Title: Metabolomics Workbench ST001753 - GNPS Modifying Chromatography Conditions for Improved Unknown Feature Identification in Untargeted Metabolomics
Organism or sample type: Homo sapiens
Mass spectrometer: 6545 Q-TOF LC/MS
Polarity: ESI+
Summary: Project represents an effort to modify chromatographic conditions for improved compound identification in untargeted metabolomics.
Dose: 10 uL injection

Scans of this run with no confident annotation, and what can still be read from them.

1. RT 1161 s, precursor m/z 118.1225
44.0501 <22> <C2H6N+ loss of C4H10O>,
45.0329 <8> <C2H5O+ loss of C4H11N>,
46.0656 <3>,
55.0537 <4> <C4H7+ loss of C2H9NO>,
58.0653 <65> <C3H8N+ loss of C3H8O>,
59.0732 <100>,
65.0380 <4>,
72.0808 <15> <C4H10N+ loss of C2H6O>,
74.0961 <9> <C4H12N+ loss of C2H4O>,
91.0541 <49>,
100.1118 <19> <C6H14N+ loss of H2O>,
118.1195 <5>
Likely N,N-Diethylethanolamine, CCN(CC)CCO (C6H15NO, [M+H]+). Likely class: Organonitrogen compounds.
Structure candidates for C6H15NO [M+H]+, most likely first: N,N-Diethylethanolamine, CCN(CC)CCO 78%; not listed 22%

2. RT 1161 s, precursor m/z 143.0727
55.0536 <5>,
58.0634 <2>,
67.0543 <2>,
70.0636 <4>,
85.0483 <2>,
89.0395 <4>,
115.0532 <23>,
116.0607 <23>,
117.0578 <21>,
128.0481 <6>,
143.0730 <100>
Mass differences fit HCN to 116.0607.

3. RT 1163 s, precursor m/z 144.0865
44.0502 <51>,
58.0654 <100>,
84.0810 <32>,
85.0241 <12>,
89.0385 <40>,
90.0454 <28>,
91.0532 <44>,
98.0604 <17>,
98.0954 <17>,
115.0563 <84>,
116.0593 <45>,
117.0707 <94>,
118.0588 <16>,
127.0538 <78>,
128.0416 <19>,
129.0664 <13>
Fragments with one fitting formula: 44.0502 C2H6N+.

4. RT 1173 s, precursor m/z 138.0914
41.0385 <13> <C3H5+ loss of C5H7NO>,
43.0173 <5> <C2H3O+ loss of C6H9N>,
69.0694 <8> <C5H9+ loss of C3H3NO>,
80.0632 <7>,
93.0686 <10>,
94.0652 <10> <C6H8N+ loss of C2H4O>,
95.0702 <9>,
120.0431 <4>,
121.0876 <69> <C8H11N+•>,
123.0667 <4>,
138.0912 <100> <C8H12NO+ (precursor)>
C8H12NO+; most likely C8H11NO as [M+H]+. No structure assigned. This scan alone may not settle the call.
Structure candidates for C8H11NO [M+H]+, most likely first: 1,2,3,4,5,6-hexahydro-7H-cyclopenta[b]pyridin-7-one, O=C1CCC2=C1NCCC2 11%; N-(2-cyclohexa-1,5-dien-1-ylethylidene)hydroxylamine, ON=CCC1=CCCC=C1 10%; not listed 79%

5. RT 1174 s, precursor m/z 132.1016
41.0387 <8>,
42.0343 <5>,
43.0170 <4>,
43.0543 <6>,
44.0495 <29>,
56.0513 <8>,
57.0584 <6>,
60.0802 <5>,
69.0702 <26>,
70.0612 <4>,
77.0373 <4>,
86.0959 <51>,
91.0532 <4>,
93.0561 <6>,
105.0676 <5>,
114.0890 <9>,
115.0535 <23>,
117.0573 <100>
Likely Leucine, CC(C)CC(N)C(=O)O or a close isomer (C6H13NO2, [M+H]+).

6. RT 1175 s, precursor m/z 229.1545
58.0657 <9> <C3H8N+ loss of C8H13NO3>,
59.0734 <5>,
60.0809 <13> <C3H10N+ protonated trimethylamine>,
70.0652 <37> <C4H8N+ pyrrolinium (proline/pyrrolidine immonium)>,
96.0810 <3> <C6H10N+ loss of C5H11NO3>,
114.0551 <3> <C5H8NO2+ loss of C6H13NO>,
114.0914 <3> <C6H12NO+ loss of C5H9NO2>,
124.0753 <3> <C7H10NO+ loss of C4H11NO2>,
142.0859 <45> <C7H12NO2+ loss of C4H9NO>,
170.0807 <2> <C8H12NO3+ loss of C3H9N>,
229.1545 <100> <C11H21N2O3+ (precursor)>
Likely Tmap, CC(C(=O)N1CCCC1C(=O)[O-])[N+](C)(C)C (C11H21N2O3, [M]+). Likely class: Carboxylic acids and derivatives.
Structure candidates for C11H20N2O3 [M]+, most likely first: Tmap, CC(C(=O)N1CCCC1C(=O)[O-])[N+](C)(C)C 70%; not listed 30%

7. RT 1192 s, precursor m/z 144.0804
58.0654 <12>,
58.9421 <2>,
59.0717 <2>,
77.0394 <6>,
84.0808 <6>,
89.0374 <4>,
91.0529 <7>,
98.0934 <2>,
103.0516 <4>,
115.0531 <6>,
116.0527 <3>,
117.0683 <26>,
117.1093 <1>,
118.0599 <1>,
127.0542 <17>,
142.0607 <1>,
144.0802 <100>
The ion is C10H10N+. This scan alone may not settle the call.

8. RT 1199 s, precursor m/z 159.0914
93.0567 <6>,
105.0688 <5> <C8H9+ loss of C2H2N2>,
115.0547 <18> <C9H7+ loss of CH4N2>,
116.0499 <5> <C8H6N+ loss of C2H5N>,
117.0577 <17> <C8H7N+•>,
118.0630 <5>,
130.0648 <39> <C9H8N+ loss of CH3N>,
131.0705 <5>,
132.0809 <100> <C9H10N+ loss of HCN>,
142.0644 <31> <C10H8N+ loss of NH3>,
159.0926 <33> <C10H11N2+ (precursor)>
C10H11N2+; most likely C10H10N2 as [M+H]+. No structure assigned.
Structure candidates for C10H10N2 [M+H]+, most likely first: 1,2,3,4-tetrahydropyrrolo[2,3-b]indole, c1ccc2c3c([nH]c2c1)NCC3 15%; not listed 85%

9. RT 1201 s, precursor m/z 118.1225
44.0500 <40> <C2H6N+ loss of C4H10O>,
45.0339 <8> <C2H5O+ loss of C4H11N>,
55.0539 <7> <C4H7+ loss of C2H9NO>,
58.0655 <86> <C3H8N+ loss of C3H8O>,
59.0730 <100>,
70.0651 <10> <C4H8N+ loss of C2H8O>,
72.0805 <38> <C4H10N+ loss of C2H6O>,
74.0964 <11> <C4H12N+ loss of C2H4O>,
91.0540 <72>,
100.1119 <18> <C6H14N+ loss of H2O>,
118.1207 <8>
Likely N,N-Diethylethanolamine, CCN(CC)CCO (C6H15NO, [M+H]+). Likely class: Organonitrogen compounds.
Structure candidates for C6H15NO [M+H]+, most likely first: N,N-Diethylethanolamine, CCN(CC)CCO 78%; not listed 22%

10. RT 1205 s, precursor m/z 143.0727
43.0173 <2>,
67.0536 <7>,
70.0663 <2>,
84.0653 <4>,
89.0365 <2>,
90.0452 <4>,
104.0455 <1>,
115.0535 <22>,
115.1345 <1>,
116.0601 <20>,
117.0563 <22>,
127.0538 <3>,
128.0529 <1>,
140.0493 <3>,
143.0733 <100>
Fragments with one fitting formula: 127.0538 C10H7+, 115.0535 C9H7+.

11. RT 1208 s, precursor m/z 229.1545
58.0653 <11> <C3H8N+ loss of C8H13NO3>,
59.0732 <3>,
60.0807 <13> <C3H10N+ protonated trimethylamine>,
68.0500 <3> <C4H6N+ loss of C7H15NO3>,
70.0648 <40> <C4H8N+ pyrrolinium (proline/pyrrolidine immonium)>,
96.0807 <2>,
114.0548 <4> <C5H8NO2+ loss of C6H13NO>,
124.0755 <7> <C7H10NO+ loss of C4H11NO2>,
142.0864 <63> <C7H12NO2+ loss of C4H9NO>,
229.1548 <100> <C11H21N2O3+ (precursor)>
Likely Tmap, CC(C(=O)N1CCCC1C(=O)[O-])[N+](C)(C)C (C11H21N2O3, [M]+). Likely class: Carboxylic acids and derivatives.
Structure candidates for C11H20N2O3 [M]+, most likely first: Tmap, CC(C(=O)N1CCCC1C(=O)[O-])[N+](C)(C)C 70%; not listed 30%

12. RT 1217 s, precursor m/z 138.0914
41.0390 <25> <C3H5+ loss of C5H7NO>,
43.0169 <5> <C2H3O+ loss of C6H9N>,
63.9743 <1>,
67.0528 <6>,
80.0626 <6>,
92.0492 <7> <C6H6N+ loss of C2H6O>,
93.0678 <5>,
95.0726 <25>,
108.0819 <4>,
110.0983 <2>,
120.0784 <11>,
121.0870 <36>,
123.1036 <2>,
136.0436 <2>,
138.0909 <100> <C8H12NO+ (precursor)>
The ion is C8H12NO+. This scan alone may not settle the call.
Structure candidates, most likely first: 2,4,6-Trimethylpyridine 1-oxide, Cc1cc(C)[n+]([O-])c(C)c1 as [M+H]+ 15%; 1-hydroxy-3,4,5-trimethylpyridin-1-ium, Cc1c[n+](O)cc(C)c1C as [M]+ 8%; 1-hydroxy-2,3,4-trimethylpyridin-1-ium, Cc1cc[n+](O)c(C)c1C as [M]+ 8%; 1-hydroxy-2,3,6-trimethylpyridin-1-ium, Cc1ccc(C)[n+](O)c1C as [M]+ 8%; 2,4,5-trimethyl-1-oxidopyridin-1-ium, Cc1cc(C)[n+]([O-])cc1C as [M+H]+ 4%; not listed 57%

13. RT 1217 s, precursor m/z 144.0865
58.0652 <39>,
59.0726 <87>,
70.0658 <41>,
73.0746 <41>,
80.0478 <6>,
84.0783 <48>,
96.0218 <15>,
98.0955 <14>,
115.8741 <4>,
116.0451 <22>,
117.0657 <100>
Fragments with one fitting formula: 98.0955 C6H12N+.

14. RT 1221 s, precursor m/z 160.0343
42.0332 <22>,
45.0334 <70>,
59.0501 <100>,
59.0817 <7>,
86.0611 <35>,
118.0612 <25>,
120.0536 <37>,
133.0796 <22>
Fragments with one fitting formula: 42.0332 C2H4N+.

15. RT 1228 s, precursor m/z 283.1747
45.0341 <100> <C2H5O+>,
89.0598 <49> <C4H9O2+ loss of C8H18O5>,
177.0895 <12>,
210.1833 <5>
[M+H]+ of C12H26O7; best candidate, uncertain: Hexaethylene glycol, OCCOCCOCCOCCOCCOCCO. Likely class: Organooxygen compounds.
Structure candidates for C12H26O7 [M+H]+, most likely first: Hexaethylene glycol, OCCOCCOCCOCCOCCOCCO 69%; not listed 31%

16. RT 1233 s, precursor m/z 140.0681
52.9990 <21> <CH2NaO+ loss of C4H9NO>,
58.0642 <14> <C3H8N+ loss of C2H3NaO2>,
71.0855 <6> <C5H11+ loss of NNaO2>,
84.0800 <39>,
96.0780 <100> <C4H11NNa+ loss of CO2>,
96.1168 <4>
C5H11NNaO2+; most likely C5H11NO2 as [M+Na]+. No structure assigned.

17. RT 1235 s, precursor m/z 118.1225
44.0499 <28> <C2H6N+ loss of C4H10O>,
45.0339 <6> <C2H5O+ loss of C4H11N>,
55.0542 <10> <C4H7+ loss of C2H9NO>,
58.0649 <70> <C3H8N+ loss of C3H8O>,
59.0729 <100>,
70.0643 <9> <C4H8N+ loss of C2H8O>,
72.0808 <40> <C4H10N+ loss of C2H6O>,
74.0968 <5> <C4H12N+ loss of C2H4O>,
100.1124 <14> <C6H14N+ loss of H2O>,
118.1202 <8>
Likely N,N-Diethylethanolamine, CCN(CC)CCO (C6H15NO, [M+H]+). Likely class: Organonitrogen compounds.
Structure candidates for C6H15NO [M+H]+, most likely first: N,N-Diethylethanolamine, CCN(CC)CCO 80%; not listed 20%

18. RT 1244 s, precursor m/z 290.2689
56.0498 <27> <C3H6N+>,
57.0691 <14> <C4H9+>,
62.0609 <13> <C2H8NO+>,
69.0675 <7>,
74.0612 <21>,
88.0769 <16>,
118.0788 <7>,
121.0808 <10>,
122.0813 <28> <C4H12NO3+ loss of C12H24>,
135.1160 <5> <C10H15+ loss of C6H21NO3>,
228.2323 <13> <C14H30NO+ loss of C2H6O2>,
232.0300 <12>,
233.0690 <5>,
242.2477 <55> <C15H32NO+ loss of CH4O2>,
242.2943 <2>,
272.2611 <4>,
290.2684 <100> <C16H36NO3+ (precursor)>
Tentatively N,N-bis(2-hydroxyethyl)dodecan-1-amine oxide, CCCCCCCCCCCC[N+]([O-])(CCO)CCO or a related isomer (C16H35NO3, [M+H]+). This scan alone may not settle the call.
Structure candidates for C16H35NO3 [M+H]+, most likely first: N,N-bis(2-hydroxyethyl)dodecan-1-amine oxide, CCCCCCCCCCCC[N+]([O-])(CCO)CCO 54%; not listed 46%

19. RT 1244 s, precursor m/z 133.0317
41.0385 <32> <C3H5+ loss of C2H4O2S>,
44.9800 <44> <CHS+ loss of C4H8O2>,
45.0334 <100> <C2H5O+ loss of C3H4OS>,
46.9965 <34>,
53.0388 <38> <C4H5+ loss of CH4O2S>,
57.0319 <27>,
58.9946 <47> <C2H3S+ loss of C3H6O2>,
61.0119 <16>,
85.0090 <12>,
87.0251 <36>,
88.0749 <28>,
92.0472 <22>,
118.0747 <4>
C5H9O2S+; most likely C5H8O2S as [M+H]+. No structure assigned.
Structure candidates for C5H8O2S [M+H]+, most likely first: 5-methyl-4-sulfanyloxolan-2-one, CC1OC(=O)CC1S 10%; THTC, O=C(O)C1CCCS1 5%; 4-sulfanylidenepentanoic acid, CC(=S)CCC(=O)O 4%; not listed 81%

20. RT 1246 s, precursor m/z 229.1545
58.0652 <13> <C3H8N+ loss of C8H13NO3>,
60.0810 <17> <C3H10N+ protonated trimethylamine>,
70.0652 <38> <C4H8N+ pyrrolinium (proline/pyrrolidine immonium)>,
96.0813 <2> <C6H10N+ loss of C5H11NO3>,
114.0542 <3> <C5H8NO2+ loss of C6H13NO>,
124.0764 <4> <C7H10NO+ loss of C4H11NO2>,
142.0860 <43> <C7H12NO2+ loss of C4H9NO>,
170.0823 <6>,
229.1544 <100> <C11H21N2O3+ (precursor)>
Likely Tmap, CC(C(=O)N1CCCC1C(=O)[O-])[N+](C)(C)C (C11H21N2O3, [M]+). Likely class: Carboxylic acids and derivatives.
Structure candidates for C11H20N2O3 [M]+, most likely first: Tmap, CC(C(=O)N1CCCC1C(=O)[O-])[N+](C)(C)C 70%; not listed 30%

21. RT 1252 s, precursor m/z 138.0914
41.0395 <15> <C3H5+ loss of C5H7NO>,
43.0173 <5> <C2H3O+ loss of C6H9N>,
56.0484 <4>,
69.0567 <4>,
93.0694 <11> <C7H9+ loss of CH3NO>,
94.0644 <9> <C6H8N+ loss of C2H4O>,
95.0731 <39>,
121.0564 <10>,
121.0882 <100> <C8H11N+•>,
138.0902 <97> <C8H12NO+ (precursor)>
C8H12NO+; most likely C8H11NO as [M+H]+. No structure assigned.
Structure candidates, most likely first: 2,4,6-Trimethylpyridine 1-oxide, Cc1cc(C)[n+]([O-])c(C)c1 as [M+H]+ 25%; 1-hydroxy-2,4,5-trimethylpyridin-1-ium, Cc1cc(C)[n+](O)cc1C as [M]+ 13%; 1-hydroxy-2,3,6-trimethylpyridin-1-ium, Cc1ccc(C)[n+](O)c1C as [M]+ 9%; 1-hydroxy-2,3,4-trimethylpyridin-1-ium, Cc1cc[n+](O)c(C)c1C as [M]+ 7%; 2,3,5-trimethyl-1-oxidopyridin-1-ium, Cc1cc(C)c(C)[n+]([O-])c1 as [M+H]+ 4%; not listed 42%

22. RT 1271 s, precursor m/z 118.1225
44.0496 <34> <C2H6N+ loss of C4H10O>,
45.0342 <18> <C2H5O+ loss of C4H11N>,
55.0543 <23> <C4H7+ loss of C2H9NO>,
58.0652 <81> <C3H8N+ loss of C3H8O>,
59.0732 <100>,
70.0649 <6> <C4H8N+ loss of C2H8O>,
72.0811 <38> <C4H10N+ loss of C2H6O>,
74.0959 <5> <C4H12N+ loss of C2H4O>,
100.1123 <14> <C6H14N+ loss of H2O>,
118.1215 <9> <C6H16NO+ (precursor)>
Likely N,N-Diethylethanolamine, CCN(CC)CCO (C6H15NO, [M+H]+). Likely class: Organonitrogen compounds.
Structure candidates for C6H15NO [M+H]+, most likely first: N,N-Diethylethanolamine, CCN(CC)CCO 80%; not listed 20%

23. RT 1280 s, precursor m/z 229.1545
45.0581 <1>,
58.0652 <10> <C3H8N+ loss of C8H13NO3>,
60.0812 <17> <C3H10N+ protonated trimethylamine>,
70.0653 <45> <C4H8N+ pyrrolinium (proline/pyrrolidine immonium)>,
114.0537 <5>,
124.0752 <5> <C7H10NO+ loss of C4H11NO2>,
142.0861 <48> <C7H12NO2+ loss of C4H9NO>,
170.0781 <2>,
229.1543 <100> <C11H21N2O3+ (precursor)>
Likely Tmap, CC(C(=O)N1CCCC1C(=O)[O-])[N+](C)(C)C (C11H21N2O3, [M]+). Likely class: Carboxylic acids and derivatives.
Structure candidates for C11H20N2O3 [M]+, most likely first: Tmap, CC(C(=O)N1CCCC1C(=O)[O-])[N+](C)(C)C 70%; not listed 30%

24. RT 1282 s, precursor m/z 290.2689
57.0708 <7>,
60.0796 <25>,
69.0687 <15>,
74.0594 <10> <C3H8NO+>,
85.0994 <21>,
112.1125 <14> <C7H14N+ loss of C9H22O3>,
122.0805 <16> <C4H12NO3+ loss of C12H24>,
169.0861 <32>,
216.9722 <3>,
229.1933 <4>,
242.2484 <82> <C15H32NO+ loss of CH4O2>,
242.3053 <3>,
243.2491 <6>,
245.1525 <13>,
272.2587 <12> <C16H34NO2+ loss of H2O>,
290.2682 <100> <C16H36NO3+ (precursor)>
C16H36NO3+; most likely C16H35NO3 as [M+H]+. No structure assigned.
Structure candidates for C16H32O3 [M+NH4]+, most likely first: hydroxyhexadecanoate, CCCCCCCCCCCCCCC(O)C(=O)O 13%; 3-Hydroxyhexadecanoic acid, CCCCCCCCCCCCCC(O)CC(=O)O 3%; 4-hydroxy palmitic acid, CCCCCCCCCCCCC(O)CCC(=O)O 3%; not listed 81%

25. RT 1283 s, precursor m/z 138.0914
43.0176 <2>,
65.0379 <4> <C5H5+ loss of C3H7NO>,
77.0406 <3>,
81.0552 <2>,
91.0502 <4>,
93.0685 <2>,
94.0649 <12> <C6H8N+ loss of C2H4O>,
95.0730 <15>,
108.0814 <5> <C7H10N+ loss of CH2O>,
121.0881 <50> <C8H11N+•>,
123.0858 <4>,
138.0914 <100> <C8H12NO+ (precursor)>
C8H12NO+; most likely C8H11NO as [M+H]+. No structure assigned.
Structure candidates for C8H12NO [M]+, most likely first: 1-hydroxy-3,4,5-trimethylpyridin-1-ium, Cc1c[n+](O)cc(C)c1C 9%; 1-hydroxy-2,4,5-trimethylpyridin-1-ium, Cc1cc(C)[n+](O)cc1C 6%; 1-hydroxy-2,4,6-trimethylpyridin-1-ium, Cc1cc(C)[n+](O)c(C)c1 6%; 1-hydroxy-2,3,4-trimethylpyridin-1-ium, Cc1cc[n+](O)c(C)c1C 5%; not listed 74%
